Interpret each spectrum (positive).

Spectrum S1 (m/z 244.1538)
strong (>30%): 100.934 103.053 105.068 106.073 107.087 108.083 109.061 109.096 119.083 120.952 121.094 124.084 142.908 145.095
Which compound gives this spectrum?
Ion formula probably C12H22NO4+. Much of the strong signal is not assigned to this ion. Eluted at 849 s.

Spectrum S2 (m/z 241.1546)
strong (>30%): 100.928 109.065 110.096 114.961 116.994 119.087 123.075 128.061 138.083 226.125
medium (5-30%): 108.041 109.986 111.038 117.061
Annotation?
Ion formula probably C12H21N2O3+. Much of the strong signal is not assigned to this ion. Eluted at 861 s.

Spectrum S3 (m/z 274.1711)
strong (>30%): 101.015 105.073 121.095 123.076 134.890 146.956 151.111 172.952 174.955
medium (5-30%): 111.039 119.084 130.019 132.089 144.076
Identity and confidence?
No formula scored well. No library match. Eluted at 844 s.

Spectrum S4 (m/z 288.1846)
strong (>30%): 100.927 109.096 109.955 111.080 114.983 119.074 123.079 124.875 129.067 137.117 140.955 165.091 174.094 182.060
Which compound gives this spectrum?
No formula scored well. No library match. Eluted at 846 s.

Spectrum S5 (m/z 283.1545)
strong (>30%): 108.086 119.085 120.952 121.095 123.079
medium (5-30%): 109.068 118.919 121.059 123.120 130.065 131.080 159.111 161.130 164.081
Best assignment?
Ion formula probably C15H23O5+. Much of the strong signal is not assigned to this ion. Eluted at 853 s.

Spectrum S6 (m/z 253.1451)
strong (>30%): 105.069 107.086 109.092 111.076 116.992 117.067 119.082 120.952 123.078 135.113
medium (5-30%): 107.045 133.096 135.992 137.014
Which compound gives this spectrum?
Mass differences fit C6H10O4 to 107.086. Ion formula probably C14H21O4+. The call may need more than this one scan. Much of the strong signal is not assigned to this ion. Eluted at 859 s.

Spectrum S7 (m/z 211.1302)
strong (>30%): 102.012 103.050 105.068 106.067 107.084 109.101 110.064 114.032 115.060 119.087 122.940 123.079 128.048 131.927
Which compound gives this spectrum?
The ion at 106.067 would be the monomer if this is a proton-bound dimer. No formula scored well. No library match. Eluted at 843 s.

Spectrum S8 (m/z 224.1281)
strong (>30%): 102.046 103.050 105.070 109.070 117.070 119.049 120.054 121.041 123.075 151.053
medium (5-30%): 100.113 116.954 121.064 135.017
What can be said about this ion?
Ion formula probably C12H18NO3+. Much of the strong signal is not assigned to this ion. Eluted at 857 s.

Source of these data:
Listed for the study as a whole: rat, mouse
MS platform: 6530 QTOF/MS
Preparation in this study: Plasma samples from orally dosed animals analysed by LC-MS/MS on an Agilent 6530 QTOF.
Time: 4 h
Material: plasma
Project: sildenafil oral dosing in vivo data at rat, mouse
